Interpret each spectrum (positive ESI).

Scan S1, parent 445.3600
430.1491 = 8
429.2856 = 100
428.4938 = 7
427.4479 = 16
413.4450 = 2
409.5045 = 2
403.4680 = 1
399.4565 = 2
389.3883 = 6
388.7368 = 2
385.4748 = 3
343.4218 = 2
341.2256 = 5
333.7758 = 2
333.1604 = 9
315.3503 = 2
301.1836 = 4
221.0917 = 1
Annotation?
Reads as siloxane background ion. This scan alone may not settle the call. tR 12.1 min.

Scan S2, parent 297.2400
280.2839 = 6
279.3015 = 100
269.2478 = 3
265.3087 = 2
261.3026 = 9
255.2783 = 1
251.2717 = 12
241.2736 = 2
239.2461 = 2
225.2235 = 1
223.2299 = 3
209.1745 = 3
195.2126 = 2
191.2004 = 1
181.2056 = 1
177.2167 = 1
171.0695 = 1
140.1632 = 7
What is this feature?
Best ion formula, uncertain: C18H33O3+. This scan alone may not settle the call. Some main peaks are unassigned, so the spectrum may be mixed. tR 12.2 min.

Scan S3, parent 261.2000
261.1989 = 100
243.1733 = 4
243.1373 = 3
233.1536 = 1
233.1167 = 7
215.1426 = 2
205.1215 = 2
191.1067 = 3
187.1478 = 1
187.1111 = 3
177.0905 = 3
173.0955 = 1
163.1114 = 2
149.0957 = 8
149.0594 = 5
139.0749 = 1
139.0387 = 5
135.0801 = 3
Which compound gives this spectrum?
Unassigned. tR 11.9 min.

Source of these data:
Species: Homo sapiens
Mass spectrometer: LTQ Orbitrap Velos
Treatment: icMERS-CoV infection
Material: primary human airway epithelial cells
Method: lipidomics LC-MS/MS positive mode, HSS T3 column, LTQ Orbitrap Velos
Time: 24 h
Dataset: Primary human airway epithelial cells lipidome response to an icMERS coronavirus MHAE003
